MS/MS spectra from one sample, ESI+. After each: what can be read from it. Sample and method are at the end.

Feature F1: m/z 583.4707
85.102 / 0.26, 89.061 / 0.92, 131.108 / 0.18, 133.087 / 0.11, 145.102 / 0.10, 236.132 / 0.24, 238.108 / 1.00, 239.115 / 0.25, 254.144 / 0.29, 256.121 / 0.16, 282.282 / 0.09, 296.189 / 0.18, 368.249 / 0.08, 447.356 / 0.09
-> Not annotated. RT 5.9 min.

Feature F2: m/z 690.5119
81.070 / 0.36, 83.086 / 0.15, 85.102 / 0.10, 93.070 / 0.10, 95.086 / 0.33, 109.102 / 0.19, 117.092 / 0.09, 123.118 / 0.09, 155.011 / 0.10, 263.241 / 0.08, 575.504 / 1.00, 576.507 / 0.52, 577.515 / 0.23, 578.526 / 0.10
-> Small ions: 95.086 C7H11+, 93.070 C7H9+, 83.086 C6H11+, 81.070 C6H9+. RT 5.9 min.

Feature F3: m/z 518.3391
97.102 / 0.03, 251.047 / 0.59 <C12H12O4P+>, 252.054 / 0.09, 307.109 / 0.65 <C16H20O4P+>, 308.112 / 0.16, 363.131 / 0.05, 363.173 / 1.00 <C20H28O4P+ loss of C10H21N>, 364.176 / 0.23, 419.235 / 0.35 <C24H36O4P+ loss of C6H13N>, 420.245 / 0.10, 475.307 / 0.14
-> Tentative composition C30H49NO4P+. (p = 0.70). RT 5.9 min.

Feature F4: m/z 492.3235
251.023 / 0.03, 251.047 / 0.55 <C12H12O4P+>, 252.050 / 0.07, 307.077 / 0.03, 307.109 / 0.63 <C16H20O4P+ loss of C12H27N>, 308.112 / 0.14, 363.130 / 0.05, 363.172 / 1.00 <C20H28O4P+ loss of C8H19N>, 364.176 / 0.27, 365.184 / 0.03, 419.235 / 0.50 <C24H36O4P+ loss of C4H11N>, 420.238 / 0.17, 475.298 / 0.16 <C28H44O4P+ loss of NH3>, 476.300 / 0.06
-> Tentatively bis(2,4-ditert-butylphenyl) hydrogen phosphate, CC(C)(C)c1ccc(OP(=O)(O)Oc2ccc(C(C)(C)C)cc2C(C)(C)C)c(C(C)(C)C)c1 (C28H43O4P, [M+NH4]+). Class: Organic phosphoric acids and derivatives. (p = 0.63). RT 6.0 min.
Possible structures for C28H43O4P [M+NH4]+ (probability): bis(2,4-ditert-butylphenyl) hydrogen phosphate, CC(C)(C)c1ccc(OP(=O)(O)Oc2ccc(C(C)(C)C)cc2C(C)(C)C)c(C(C)(C)C)c1 63%; bis(2,6-ditert-butylphenyl) hydrogen phosphate, CC(C)(C)c1cccc(C(C)(C)C)c1OP(=O)(O)Oc1c(C(C)(C)C)cccc1C(C)(C)C 4%; bis(3,5-ditert-butylphenyl) hydrogen phosphate, CC(C)(C)c1cc(OP(=O)(O)Oc2cc(C(C)(C)C)cc(C(C)(C)C)c2)cc(C(C)(C)C)c1 3%; other 30%

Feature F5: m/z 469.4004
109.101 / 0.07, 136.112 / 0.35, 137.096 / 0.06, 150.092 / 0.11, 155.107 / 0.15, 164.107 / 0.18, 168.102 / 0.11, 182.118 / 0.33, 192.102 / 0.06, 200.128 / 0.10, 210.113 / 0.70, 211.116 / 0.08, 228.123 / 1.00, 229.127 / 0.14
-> Ranked ion formulas (unconfirmed): C27H53N2O4+ (82% of fragment height). If C27H53N2O4+: fragments: 228.123 C11H18NO4+, 210.113 C11H16NO3+, 200.128 C10H18NO3+, 192.102 C11H14NO2+, 182.118 C10H16NO2+, 168.102 C9H14NO2+, 164.107 C10H14NO+, 155.107 C9H15O2+, 150.092 C9H12NO+, 137.096 C9H13O+, 136.112 C9H14N+, 109.101 C8H13+. RT 6.0 min.

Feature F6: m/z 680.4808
327.078 / 0.11 <C18H16O4P+>, 383.141 / 0.30 <C22H24O4P+>, 384.144 / 0.07, 439.204 / 0.52 <C26H32O4P+>, 440.207 / 0.17, 495.266 / 1.00 <C30H40O4P+ loss of C12H27N>, 496.269 / 0.38, 551.329 / 0.55 <C34H48O4P+ loss of C8H19N>, 551.503 / 0.05, 552.332 / 0.21, 607.392 / 0.43 <C38H56O4P+ loss of C4H11N>, 608.395 / 0.23, 663.455 / 0.25 <C42H64O4P+ loss of NH3>, 664.458 / 0.16
-> [M+NH4]+ of C42H63O4P, probably Tris(2,4-di-tert-butylphenyl)phosphate, CC(C)(C)c1ccc(OP(=O)(Oc2ccc(C(C)(C)C)cc2C(C)(C)C)Oc2ccc(C(C)(C)C)cc2C(C)(C)C)c(C(C)(C)C)c1. (p = 0.85). RT 6.0 min.
Possible structures for C42H63O4P [M+NH4]+ (probability): Tris(2,4-di-tert-butylphenyl)phosphate, CC(C)(C)c1ccc(OP(=O)(Oc2ccc(C(C)(C)C)cc2C(C)(C)C)Oc2ccc(C(C)(C)C)cc2C(C)(C)C)c(C(C)(C)C)c1 85%; other 15%

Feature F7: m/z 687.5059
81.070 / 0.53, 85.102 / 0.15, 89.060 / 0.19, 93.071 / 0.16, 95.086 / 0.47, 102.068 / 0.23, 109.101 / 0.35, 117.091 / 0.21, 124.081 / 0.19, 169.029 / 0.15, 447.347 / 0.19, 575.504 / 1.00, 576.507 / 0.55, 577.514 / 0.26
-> Small ions: 117.091 C6H13O2+, 109.101 C8H13+, 95.086 C7H11+, 89.060 C4H9O2+, 81.070 C6H9+. Commonly read as 89.060 (polyethylene glycol unit), though other structures fit. RT 6.0 min.

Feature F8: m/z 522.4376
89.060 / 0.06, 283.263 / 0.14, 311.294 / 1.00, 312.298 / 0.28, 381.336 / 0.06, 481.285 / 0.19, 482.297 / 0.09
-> Ion formula C28H60NO7+; adduct and structure open. Some main peaks are unassigned, so the spectrum may be mixed. RT 6.0 min.

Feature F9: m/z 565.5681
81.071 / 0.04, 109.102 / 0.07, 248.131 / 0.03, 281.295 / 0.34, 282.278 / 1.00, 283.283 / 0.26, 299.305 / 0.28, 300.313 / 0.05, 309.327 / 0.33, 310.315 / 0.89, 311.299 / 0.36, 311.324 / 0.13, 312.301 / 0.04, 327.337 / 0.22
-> Ion formula C36H73N2O2+; adduct and structure open. RT 6.0 min.

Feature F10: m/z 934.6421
83.049 / 0.20 <C5H7O+>, 107.049 / 0.22 <C7H7O+ hydroxybenzyl>, 149.060 / 0.18 <C9H9O2+>, 163.112 / 0.45 <C11H15O+>, 219.175 / 0.42 <C15H23O+ from *Cc1cc(C(C)(C)C)c(O)c(C(C)(C)C)c1>, 415.176 / 1.00 <C23H27O7+>, 416.179 / 0.25, 471.238 / 0.71 <C27H35O7+>, 472.242 / 0.21, 527.301 / 0.69 <C31H43O7+>, 528.304 / 0.26, 563.228 / 0.22, 581.239 / 0.22 <C32H37O10+>, 619.291 / 0.18
-> [M+NH4]+ of C56H84O10, probably CC(C)(C)c1cc(CCC(=O)OCC(CO)(COC(=O)CCc2cc(C(C)(C)C)c(O)c(C(C)(C)C)c2)COC(=O)CCc2cc(C(C)(C)C)c(O)c(C(C)(C)C)c2)cc(C(C)(C)C)c1O. (p = 0.75). RT 6.0 min.
Possible structures for C56H84O10 [M+NH4]+ (probability): CC(C)(C)c1cc(CCC(=O)OCC(CO)(COC(=O)CCc2cc(C(C)(C)C)c(O)c(C(C)(C)C)c2)COC(=O)CCc2cc(C(C)(C)C)c(O)c(C(C)(C)C)c2)cc(C(C)(C)C)c1O 75%; other 25%

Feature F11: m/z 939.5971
83.050 / 0.01, 163.113 / 0.01, 219.175 / 0.33 <C15H23O+>, 220.178 / 0.06, 301.182 / 0.01, 340.196 / 0.01, 358.206 / 0.01, 404.209 / 0.04, 417.189 / 0.01, 422.225 / 0.03, 661.409 / 0.04, 662.429 / 0.01, 939.597 / 1.00 <C56H84NaO10+ precursor>
-> Tentative composition C56H84NaO10+. (p = 0.62). RT 6.0 min.
Possible structures for C56H84O10 [M+Na]+ (probability): CC(C)(C)c1cc(CCC(=O)OCC(CO)(COC(=O)CCc2cc(C(C)(C)C)c(O)c(C(C)(C)C)c2)COC(=O)CCc2cc(C(C)(C)C)c(O)c(C(C)(C)C)c2)cc(C(C)(C)C)c1O 34%; other 66%

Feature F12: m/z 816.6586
81.070 / 0.12 <C6H9+>, 95.086 / 0.14 <C7H11+>, 245.227 / 0.10 <C18H29+>, 262.253 / 0.68 <C18H32N+>, 263.257 / 0.11, 280.263 / 0.59 <C18H34NO+>, 281.267 / 0.11, 298.274 / 0.23 <C18H36NO2+>, 618.583 / 0.18 <C40H76NO3+ loss of C6H14O7>, 619.586 / 0.11, 636.594 / 1.00 <C40H78NO4+ loss of C6H12O6>, 637.597 / 0.51, 654.604 / 0.23 <C40H80NO5+ loss of C6H10O5>, 655.608 / 0.13
-> C46H90NO10+; most likely C46H89NO10 as [M+H]+. No structure assigned. (p = 0.85). RT 6.0 min.

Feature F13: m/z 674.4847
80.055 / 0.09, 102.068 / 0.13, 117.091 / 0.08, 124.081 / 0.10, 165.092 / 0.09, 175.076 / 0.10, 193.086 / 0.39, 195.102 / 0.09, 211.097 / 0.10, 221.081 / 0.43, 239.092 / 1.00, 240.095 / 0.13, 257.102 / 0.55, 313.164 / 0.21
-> Small ions: 165.092 C10H13O2+, 117.091 C6H13O2+. Ranked ion formulas (unconfirmed): C33H70N3NaO7P+ (92% of fragment height). RT 6.0 min.

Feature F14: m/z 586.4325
137.060 / 0.11 <C8H9O2+>, 147.044 / 0.66 <C9H7O2+>, 149.060 / 0.41 <C9H9O2+>, 165.055 / 0.23 <C9H9O3+>, 175.039 / 0.14 <C10H7O3+>, 193.050 / 0.88 <C10H9O4+>, 194.056 / 0.09, 211.060 / 1.00 <C10H11O5+>, 212.064 / 0.11, 213.076 / 0.48 <C10H13O5+>, 229.071 / 0.44 <C10H13O6+>, 253.071 / 0.09 <C12H13O6+>, 267.123 / 0.10 <C14H19O5+>, 285.133 / 0.52 <C14H21O6+>
-> C32H60NO8+; most likely C32H56O8 as [M+NH4]+. No structure assigned. (p = 0.70). RT 6.1 min.

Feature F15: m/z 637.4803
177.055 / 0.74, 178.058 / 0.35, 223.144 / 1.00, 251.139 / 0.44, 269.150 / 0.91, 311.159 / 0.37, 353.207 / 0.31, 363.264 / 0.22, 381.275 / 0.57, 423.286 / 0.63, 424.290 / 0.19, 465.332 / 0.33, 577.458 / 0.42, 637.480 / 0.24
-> Precursor loses C2H4O2 to 577.458. RT 6.1 min.

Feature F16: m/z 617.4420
145.029 / 0.23 <C9H5O2+>, 177.055 / 1.00 <C10H9O3+>, 178.058 / 0.12
-> Tentatively COc1cc(C=CC(=O)OCC2COC(=O)CCCCCCCCCCCCCCCCCCCCCCCO2)ccc1O or a related isomer (C37H60O7, [M+H]+). (p = 0.51). RT 6.1 min.
Possible structures (probability): COc1cc(C=CC(=O)OCC2COC(=O)CCCCCCCCCCCCCCCCCCCCCCCO2)ccc1O as [M+H]+ 32%; COc1cc(C=CC(=O)OCCCCCCCCCCCCCCCCCCCCCCCC(=O)OCC(O)CO)ccc1O as [M+H-H2O]+ 9%; other 59%

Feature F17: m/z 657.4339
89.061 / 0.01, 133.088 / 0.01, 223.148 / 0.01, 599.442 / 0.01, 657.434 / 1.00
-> Ion formula C37H62NaO8+; adduct and structure open. This ion alone may not settle the call. RT 6.1 min.

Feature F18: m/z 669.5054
89.060 / 0.06, 202.123 / 0.14 <C13H16NO+>, 208.134 / 0.12 <C12H18NO2+>, 220.134 / 0.15 <C13H18NO2+>, 222.150 / 0.07 <C13H20NO2+>, 248.128 / 0.21 <C14H18NO3+>, 250.144 / 0.31 <C14H20NO3+>, 266.139 / 0.16 <C14H20NO4+>, 276.123 / 0.10 <C15H18NO4+>, 294.133 / 1.00 <C15H20NO5+>, 295.136 / 0.20, 312.144 / 0.27 <C15H22NO6+>, 350.196 / 0.13 <C19H28NO5+>, 368.207 / 0.06 <C19H30NO6+>
-> Tentative composition C37H69N2O8+. This ion alone may not settle the call. (p = 0.84). RT 6.1 min.

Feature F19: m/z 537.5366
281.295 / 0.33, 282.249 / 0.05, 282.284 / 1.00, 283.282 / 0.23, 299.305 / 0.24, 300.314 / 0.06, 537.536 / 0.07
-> Tentative composition C34H69N2O2+. The call may need more than this one scan. Some main peaks are unassigned, so the spectrum may be mixed. RT 6.1 min.

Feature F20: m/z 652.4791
117.034 / 0.03, 145.029 / 0.24 <C9H5O2+>, 177.055 / 1.00 <C10H9O3+>, 178.058 / 0.12, 617.441 / 0.06 <C37H61O7+ loss of H2O + NH3>
-> Tentatively COc1cc(C=CC(=O)OCCCCCCCCCCCCCCCCCCCCCCCC(=O)OCC(O)CO)ccc1O or a related isomer (C37H62O8, [M+NH4]+). (p = 0.51). RT 6.1 min.
Possible structures for C37H62O8 [M+NH4]+ (probability): COc1cc(C=CC(=O)OCCCCCCCCCCCCCCCCCCCCCCCC(=O)OCC(O)CO)ccc1O 30%; COc1cc(C=CC(=O)OCC(O)COC(=O)CCCCCCCCCCCCCCCCCCCCCCCO)ccc1O (in silico) 9%; other 61%

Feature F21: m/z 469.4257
81.070 / 0.35 <C6H9+>, 83.086 / 0.45 <C6H11+>, 85.101 / 0.30 <C6H13+>, 95.086 / 0.30 <C7H11+>, 97.101 / 0.36 <C7H13+>, 109.101 / 0.15 <C8H13+>, 111.117 / 0.15 <C8H15+>, 121.101 / 0.14 <C9H13+>, 135.117 / 0.12 <C10H15+>, 139.112 / 0.11 <C9H15O+>, 377.378 / 0.19 <C26H49O+ loss of C3H8O3>, 447.348 / 0.11, 451.416 / 0.18 <C29H55O3+ loss of H2O>, 469.426 / 1.00 <C29H57O4+ precursor>
-> A weak lead: MG 26:1, C29H56O4, [M+H]+. (p = 0.52). RT 6.1 min.

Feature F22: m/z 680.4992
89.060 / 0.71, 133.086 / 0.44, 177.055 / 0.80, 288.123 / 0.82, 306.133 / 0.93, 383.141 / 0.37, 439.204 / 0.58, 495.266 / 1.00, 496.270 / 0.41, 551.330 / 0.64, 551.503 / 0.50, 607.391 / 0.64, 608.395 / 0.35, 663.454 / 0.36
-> Small ions: 133.086 C6H13O3+, 89.060 C4H9O2+. Commonly read as 133.086 (polyethylene glycol unit), 89.060 (polyethylene glycol unit), though other structures fit. RT 6.1 min.

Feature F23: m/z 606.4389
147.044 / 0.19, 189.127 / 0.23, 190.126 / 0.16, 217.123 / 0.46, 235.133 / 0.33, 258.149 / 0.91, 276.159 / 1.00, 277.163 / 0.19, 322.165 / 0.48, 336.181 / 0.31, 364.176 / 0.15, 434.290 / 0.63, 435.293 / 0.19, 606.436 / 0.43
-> Not annotated. RT 6.1 min.

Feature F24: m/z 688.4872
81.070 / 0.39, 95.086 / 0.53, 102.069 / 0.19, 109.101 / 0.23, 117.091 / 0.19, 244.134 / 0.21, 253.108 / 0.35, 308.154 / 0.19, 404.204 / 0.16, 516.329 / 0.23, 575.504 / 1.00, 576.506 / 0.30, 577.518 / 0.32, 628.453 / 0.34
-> Small ions: 117.091 C6H13O2+, 109.101 C8H13+, 95.086 C7H11+, 81.070 C6H9+. RT 6.1 min.

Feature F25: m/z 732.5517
81.070 / 0.37 <C6H9+>, 89.061 / 0.17, 95.086 / 0.46 <C7H11+>, 109.101 / 0.21 <C8H13+>, 134.982 / 0.30, 169.026 / 0.19 <C4H10O5P+>, 184.074 / 0.38 <C5H15NO4P+>, 552.499 / 0.23 <C34H66NO4+ loss of C6H13O4P>, 575.504 / 0.29 <C37H67O4+ loss of C3H12NO4P>, 576.507 / 0.19, 577.519 / 0.20 <C37H69O4+ loss of C3H10NO4P>, 603.535 / 1.00 <C39H71O4+ loss of CH8NO4P>, 604.539 / 0.49, 621.486 / 0.22 <C34H70O7P+ loss of C6H9NO>
-> A weak lead: PE 35:1, C40H78NO8P, [M+H]+. A better scan would help confirm this. (p = 0.66). RT 6.1 min.

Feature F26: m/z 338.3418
81.070 / 0.40 <C6H9+>, 83.086 / 0.68 <C6H11+>, 95.086 / 0.49 <C7H11+>, 97.101 / 0.71 <C7H13+>, 100.076 / 0.22 <C5H10NO+>, 109.101 / 0.31 <C8H13+>, 111.117 / 0.34 <C8H15+>, 114.091 / 0.26 <C6H12NO+>, 121.101 / 0.31 <C9H13+>, 135.117 / 0.34 <C10H15+>, 149.133 / 0.27 <C11H17+ loss of C11H27NO>, 303.304 / 0.36 <C22H39+ loss of H2O + NH3>, 321.315 / 0.39 <C22H41O+ loss of NH3>, 338.342 / 1.00 <C22H44NO+ precursor>
-> C22H44NO+; most likely C22H43NO as [M+H]+. No structure assigned. (p = 0.98). RT 6.2 min.

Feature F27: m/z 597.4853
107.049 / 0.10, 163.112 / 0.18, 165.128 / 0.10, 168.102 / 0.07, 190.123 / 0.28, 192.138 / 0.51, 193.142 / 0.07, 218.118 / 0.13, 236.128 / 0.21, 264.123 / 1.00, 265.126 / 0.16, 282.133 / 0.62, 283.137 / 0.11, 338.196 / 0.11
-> Small ions: 165.128 C11H17O+, 163.112 C11H15O+, 107.049 C7H7O+. RT 6.2 min.

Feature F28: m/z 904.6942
83.086 / 0.07 <C6H11+>, 85.101 / 0.15 <C6H13+>, 87.044 / 0.15 <C4H7O2+>, 89.060 / 1.00 <C4H9O2+>, 97.101 / 0.10 <C7H13+>, 104.108 / 0.06, 111.118 / 0.05, 117.091 / 0.13 <C6H13O2+>, 133.086 / 0.51 <C6H13O3+>, 134.091 / 0.04, 177.112 / 0.17 <C8H17O4+>, 305.980 / 0.09, 447.348 / 0.06 <C28H47O4+>, 797.521 / 0.06
-> C46H98NO15+; most likely C46H94O15 as [M+NH4]+. No structure assigned. (p = 0.87). RT 6.2 min.
Possible structures for C46H94O15 [M+NH4]+ (probability): CCCCCCCCCCCCCCCCCCOCCOCCOCCOCCOCCOCCOCCOCCOCCOCCOCCOCCOCCOCCO 48%; other 52%

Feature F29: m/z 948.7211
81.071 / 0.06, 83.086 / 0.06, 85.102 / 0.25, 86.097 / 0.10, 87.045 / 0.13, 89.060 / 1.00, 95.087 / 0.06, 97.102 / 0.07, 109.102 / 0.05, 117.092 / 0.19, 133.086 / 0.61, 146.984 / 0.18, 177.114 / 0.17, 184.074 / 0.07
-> Small ions: 133.086 C6H13O3+, 89.060 C4H9O2+, 87.045 C4H7O2+, 86.097 C5H12N+, 83.086 C6H11+. Commonly read as 133.086 (polyethylene glycol unit), 89.060 (polyethylene glycol unit), though other structures fit. RT 6.2 min.

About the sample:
Sample origin: Zea mays with Bacillus subtilis
MS platform: Q-Exactive
Study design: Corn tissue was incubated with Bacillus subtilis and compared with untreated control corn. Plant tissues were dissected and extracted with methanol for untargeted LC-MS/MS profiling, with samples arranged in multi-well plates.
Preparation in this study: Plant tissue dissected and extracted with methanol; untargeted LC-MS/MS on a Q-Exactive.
Material: corn plant tissue
Treatment: Bacillus subtilis inoculation
Extract: methanol
Title: Corn-Bacillus Interaction V
